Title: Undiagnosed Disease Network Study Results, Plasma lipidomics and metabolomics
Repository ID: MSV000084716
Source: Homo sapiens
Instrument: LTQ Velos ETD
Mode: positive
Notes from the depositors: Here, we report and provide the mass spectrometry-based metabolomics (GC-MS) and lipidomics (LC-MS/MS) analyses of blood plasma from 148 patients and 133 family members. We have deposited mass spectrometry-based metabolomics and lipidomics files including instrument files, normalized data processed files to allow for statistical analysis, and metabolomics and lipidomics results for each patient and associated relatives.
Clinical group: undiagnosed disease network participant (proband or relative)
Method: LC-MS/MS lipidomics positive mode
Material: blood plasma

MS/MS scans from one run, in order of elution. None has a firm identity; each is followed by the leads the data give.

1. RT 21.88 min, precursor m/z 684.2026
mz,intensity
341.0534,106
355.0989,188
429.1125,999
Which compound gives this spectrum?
Likely siloxane background ion. This scan alone may not settle the call.

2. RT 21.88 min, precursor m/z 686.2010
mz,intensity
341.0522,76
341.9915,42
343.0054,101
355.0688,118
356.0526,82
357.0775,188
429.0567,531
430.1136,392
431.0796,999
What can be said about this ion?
Likely siloxane background ion. This scan alone may not settle the call.

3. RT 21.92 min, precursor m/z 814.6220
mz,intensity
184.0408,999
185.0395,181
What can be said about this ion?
Ion formula probably C46H87NO8P+. The selected precursor is its M+2 isotope peak.

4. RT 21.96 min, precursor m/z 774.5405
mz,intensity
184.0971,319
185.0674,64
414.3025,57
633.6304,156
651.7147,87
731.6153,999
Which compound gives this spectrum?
Ion formula probably C43H78NNaO7P+. This scan alone may not settle the call. Much of the strong signal is not assigned to this ion.

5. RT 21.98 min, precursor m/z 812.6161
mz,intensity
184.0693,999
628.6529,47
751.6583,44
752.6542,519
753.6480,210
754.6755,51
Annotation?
The ion is C46H87NO8P+. This scan alone may not settle the call.

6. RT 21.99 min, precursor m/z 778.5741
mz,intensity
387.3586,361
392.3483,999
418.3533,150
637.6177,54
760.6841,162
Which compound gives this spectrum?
The ion is C45H81NO7P+. This scan alone may not settle the call. Much of the strong signal is not assigned to this ion.

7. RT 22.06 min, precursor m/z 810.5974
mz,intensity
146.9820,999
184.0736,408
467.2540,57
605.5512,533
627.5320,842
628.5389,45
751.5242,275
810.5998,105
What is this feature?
Ion formula probably C44H86NNaO8P+. This scan alone may not settle the call.
Assigned peaks: 810.5998: C44H86NNaO8P+ (precursor); 751.5242: C41H77NaO8P+ (C3H9N lost); 628.5389: C35H76NNaO4P+; 627.5320: C39H72NaO4+; 467.2540: C23H41NaO6P+; 146.9820: C2H5NaO4P+

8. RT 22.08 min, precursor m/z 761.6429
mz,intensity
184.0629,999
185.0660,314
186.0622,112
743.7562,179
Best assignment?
Ion formula probably C43H88N2O6P+. The selected precursor is its M+2 isotope peak.

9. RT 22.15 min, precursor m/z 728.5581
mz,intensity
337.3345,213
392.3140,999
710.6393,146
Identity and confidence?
Ion formula probably C41H79NO7P+. This scan alone may not settle the call.

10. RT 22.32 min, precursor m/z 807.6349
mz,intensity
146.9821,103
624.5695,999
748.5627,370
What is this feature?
Tentatively the lipid SM 40:2;O2 (C45H89N2O6P, [M+Na]+).
Assigned peaks: 748.5627: C42H80NNaO6P+ (C3H9N lost); 146.9821: C2H5NaO4P+

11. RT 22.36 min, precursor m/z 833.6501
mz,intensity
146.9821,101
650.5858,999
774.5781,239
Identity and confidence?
C47H91N2NaO6P+; most likely C47H91N2O6P as [M+Na]+. No structure assigned. Likely class: Sphingolipids.
Assigned peaks: 774.5781: C44H82NNaO6P+ (C3H9N lost); 146.9821: C2H5NaO4P+

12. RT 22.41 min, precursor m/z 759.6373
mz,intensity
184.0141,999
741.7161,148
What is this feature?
Probably SM 38:1;O2, C43H87N2O6P, as [M+H]+.

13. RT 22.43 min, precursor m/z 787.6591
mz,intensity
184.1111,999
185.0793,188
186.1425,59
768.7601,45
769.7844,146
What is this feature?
Ion formula probably C45H90N2O6P+. The selected precursor is its M+2 isotope peak.

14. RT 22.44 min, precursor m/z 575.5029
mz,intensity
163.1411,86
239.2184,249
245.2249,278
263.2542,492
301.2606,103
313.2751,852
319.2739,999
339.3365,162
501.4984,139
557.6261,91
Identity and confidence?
Ion formula probably C37H67O4+.

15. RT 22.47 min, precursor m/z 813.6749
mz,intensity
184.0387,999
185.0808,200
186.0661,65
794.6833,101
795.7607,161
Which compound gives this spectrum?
Tentatively the lipid SM 42:3;O2 (C47H91N2O6P, [M+H]+). The selected precursor is its M+2 isotope peak.
